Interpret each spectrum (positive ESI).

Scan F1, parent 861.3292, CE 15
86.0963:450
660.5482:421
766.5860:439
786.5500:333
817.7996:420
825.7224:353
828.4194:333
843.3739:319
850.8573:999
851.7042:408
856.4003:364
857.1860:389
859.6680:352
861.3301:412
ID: Unassigned. The spectrum may be mixed. It comes off at 7.9 min.

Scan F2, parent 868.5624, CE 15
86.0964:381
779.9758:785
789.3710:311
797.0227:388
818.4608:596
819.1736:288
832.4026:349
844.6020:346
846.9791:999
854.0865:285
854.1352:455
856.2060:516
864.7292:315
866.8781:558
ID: No confident match or formula. The spectrum may be mixed. It comes off at 7.8 min.

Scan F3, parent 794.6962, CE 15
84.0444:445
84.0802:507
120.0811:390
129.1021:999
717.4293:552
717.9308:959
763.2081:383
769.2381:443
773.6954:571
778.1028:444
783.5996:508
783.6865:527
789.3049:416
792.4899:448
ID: Unknown. The spectrum may be mixed. It comes off at 7.6 min.

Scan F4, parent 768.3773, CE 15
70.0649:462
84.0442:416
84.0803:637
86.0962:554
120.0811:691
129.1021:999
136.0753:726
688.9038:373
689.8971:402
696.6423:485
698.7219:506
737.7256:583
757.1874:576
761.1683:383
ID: No annotation. The spectrum may be mixed. It comes off at 7.9 min.

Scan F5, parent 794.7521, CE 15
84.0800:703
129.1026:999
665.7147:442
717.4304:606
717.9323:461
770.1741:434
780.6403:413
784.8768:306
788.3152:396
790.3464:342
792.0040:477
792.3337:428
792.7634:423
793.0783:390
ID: Neutral losses: C5H7NO3 to 665.7147. The spectrum may be mixed. It comes off at 7.6 min.

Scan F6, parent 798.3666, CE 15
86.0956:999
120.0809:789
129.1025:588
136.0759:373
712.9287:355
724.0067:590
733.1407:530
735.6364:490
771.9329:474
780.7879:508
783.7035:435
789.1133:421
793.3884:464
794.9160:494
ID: Unknown. The spectrum may be mixed. It comes off at 7.8 min.

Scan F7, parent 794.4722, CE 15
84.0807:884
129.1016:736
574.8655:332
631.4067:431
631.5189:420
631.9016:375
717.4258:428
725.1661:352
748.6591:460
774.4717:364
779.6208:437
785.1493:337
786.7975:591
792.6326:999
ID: Reads as multiply charged ion. This ion alone may not settle the call. The spectrum may be mixed. It comes off at 7.6 min.

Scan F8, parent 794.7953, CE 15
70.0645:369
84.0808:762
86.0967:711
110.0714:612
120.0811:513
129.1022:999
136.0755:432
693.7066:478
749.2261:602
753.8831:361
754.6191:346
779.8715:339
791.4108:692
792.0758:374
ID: Not annotated. The spectrum may be mixed. It comes off at 7.9 min.

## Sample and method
Acquired on: Waters SYNAPT G2-S
